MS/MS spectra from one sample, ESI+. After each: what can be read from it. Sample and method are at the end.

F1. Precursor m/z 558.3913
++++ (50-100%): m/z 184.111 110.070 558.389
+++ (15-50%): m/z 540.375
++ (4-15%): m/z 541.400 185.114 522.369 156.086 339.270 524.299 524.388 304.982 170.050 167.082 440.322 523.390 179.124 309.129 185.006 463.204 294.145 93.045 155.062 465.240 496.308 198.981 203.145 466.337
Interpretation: Ion formula probably C32H52N3O5+. RT = 4.2 min

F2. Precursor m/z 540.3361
++++ (50-100%): m/z 166.054 [C5H12NO3S+]
+++ (15-50%): m/z 440.318 169.060 339.271 458.327 [C28H44NO4+] 441.319
++ (4-15%): m/z 151.050 504.313 [C29H46NO4S+] 148.061 [C5H10NO4+] 149.027 [C5H9O3S+] 321.260 [C21H37S+] 459.334 130.050 [C5H8NO3+] 156.068 [C7H10NO3+] 152.033 526.321 [C28H48NO6S+] 102.054 [C4H8NO2+] 167.056 505.314 476.339 396.287 161.136 [C9H21S+] 149.133 [C11H17+] 153.020 [C7H5O4+] 81.068 168.052 [C4H10NO6+]
+ (0-4%): m/z 75.024 187.147
Interpretation: Ion C29H50NO6S+, likely [M+H]+ of C29H49NO6S; structure open. (p = 0.88). RT = 4.3 min

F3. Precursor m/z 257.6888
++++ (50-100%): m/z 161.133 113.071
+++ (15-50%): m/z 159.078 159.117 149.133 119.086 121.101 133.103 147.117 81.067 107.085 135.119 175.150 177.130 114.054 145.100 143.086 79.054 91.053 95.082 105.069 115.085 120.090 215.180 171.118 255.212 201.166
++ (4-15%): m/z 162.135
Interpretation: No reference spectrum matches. No confident formula. RT = 4.3 min

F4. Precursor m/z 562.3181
++++ (50-100%): m/z 562.317
+++ (15-50%): m/z 498.320 [C28H45NNaO5+] 560.315 188.038
++ (4-15%): m/z 124.039 499.333 516.305 559.302 559.337 339.270 499.267 480.284 [C26H42NO5S+] 547.308 84.077 309.129 509.287 514.272 542.238 544.308 [C29H47NNaO5S+] 170.048 [C4H12NO4S+] 221.102 238.114 [C9H20NO4S+] 368.145
+ (0-4%): m/z 147.119 [C11H15+] 152.030 337.249 445.197 515.329
Interpretation: Ion formula probably C29H49NNaO6S+. Likely class: Steroids and steroid derivatives. (p = 0.78). RT = 4.3 min.
Structure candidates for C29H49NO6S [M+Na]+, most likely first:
- CC(CCC(=O)N1CCCC1CS(=O)(=O)O)C1CCC2C3CCC4CC(O)CCC4(C)C3CC(O)C12C 0.04
- CC(CCC(=O)N1CCCC(S(=O)(=O)O)C1)C1CCC2C3CCC4CC(O)CCC4(C)C3CC(O)C12C 0.03
- CC(CCC(=O)N1CCC(S(=O)(=O)O)CC1)C1CCC2C3CCC4CC(O)CCC4(C)C3CC(O)C12C 0.03
- none of these 0.90

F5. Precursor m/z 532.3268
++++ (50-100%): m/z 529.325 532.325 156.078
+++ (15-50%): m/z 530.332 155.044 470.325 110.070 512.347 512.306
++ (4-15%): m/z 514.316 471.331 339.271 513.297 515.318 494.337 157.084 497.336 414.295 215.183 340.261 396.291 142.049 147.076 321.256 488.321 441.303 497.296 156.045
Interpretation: Composition C28H47NNaO7+; not identified further. A better scan would help confirm this. RT = 4.3 min

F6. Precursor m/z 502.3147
++++ (50-100%): m/z 502.314 [C27H45NNaO6+ (precursor)]
+++ (15-50%): m/z 484.301 128.032 [C3H7NNaO3+]
++ (4-15%): m/z 339.268 321.256 133.063 [C7H10NaO+] 130.051 [C5H8NO3+] 489.373 485.303 159.120 147.119 239.181
+ (0-4%): m/z 177.129 [C12H17O+] 185.137 187.145 175.150 [C13H19+] 486.309 229.162 [C16H21O+] 319.251 [C17H35O5+] 257.192 [C18H25O+] 340.274 137.097 [C9H13O+] 211.150 [C16H19+] 440.302 153.106 171.115 292.154 173.134 [C13H17+]
Interpretation: Ion formula probably C27H45NNaO6+. Likely class: Steroids and steroid derivatives. (p = 0.80). RT = 4.3 min

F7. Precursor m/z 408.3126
++++ (50-100%): m/z 337.253 [C24H33O+] 159.120 161.134 [C12H17+] 213.167 199.151
+++ (15-50%): m/z 175.113 [C12H15O+] 319.244 [C24H31+] 354.281 [C24H36NO+] 100.076 [C5H10NO+] 135.117 [C10H15+] 227.146 147.117 [C11H15+] 121.101 [C9H13+] 173.135 [C13H17+] 177.129 [C12H17O+] 133.100 145.104 [C11H13+] 223.154 175.148 [C13H19+] 186.139 105.069 372.294 [C24H38NO2+] 157.101 [C12H13+] 197.137 160.121 171.121 187.153 185.098 [C13H13O+]
Interpretation: Ion C24H42NO4+, likely [M+H]+ of C24H41NO4; structure open. (p = 0.80). RT = 4.4 min.
Structure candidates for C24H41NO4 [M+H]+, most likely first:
- CC(CCC(N)=O)C1CCC2C3C(O)C(O)C4CC(O)CCC4(C)C3CCC12C (in silico) 0.13
- CC(CCC(N)=O)C1CCC2C3C(O)CC4CC(O)CCC4(C)C3CC(O)C12C 0.04
- none of these 0.83

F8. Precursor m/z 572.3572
++++ (50-100%): m/z 198.078 [C9H12NO4+] 536.336 [C33H46NO5+] 152.072 [C8H10NO2+] 181.050 [C9H9O4+]
+++ (15-50%): m/z 337.256 [C24H33O+] 537.339 161.133 [C12H17+] 201.164 [C15H21+] 159.119 [C12H15+] 339.271 81.067 199.150 [C15H19+] 213.167 [C16H21+] 149.135 534.327 321.261 [C24H33+] 139.040 [C7H7O3+] 147.118 [C11H15+] 360.183 [C20H26NO5+]
++ (4-15%): m/z 177.128 [C12H17O+] 135.043 [C8H7O2+] 319.241 [C24H31+] 229.162 [C16H21O+] 107.085 163.115 374.196 [C21H28NO5+] 340.281 203.146
Interpretation: [M+H]+ of C33H49NO7; probably Ldopa-udca, CC(CCC(=O)NC(Cc1ccc(O)c(O)c1)C(=O)O)C1CCC2C3C(O)CC4CC(O)CCC4(C)C3CCC12C or a near isomer. (p = 0.90). RT = 4.6 min

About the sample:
Acquired on: maXis
This injection: material: synthetic conjugated bile acid mixture (bile acids CA, CDCA, DCA, HDCA, UDCA, muricholic acids with amino acids); run type: standard; method: maXis Q-ToF LC-MS/MS
Dataset: Synthetic Conjugated Bile Acid Mixtures qtof
Keywords: bile acids, synthesis, standards
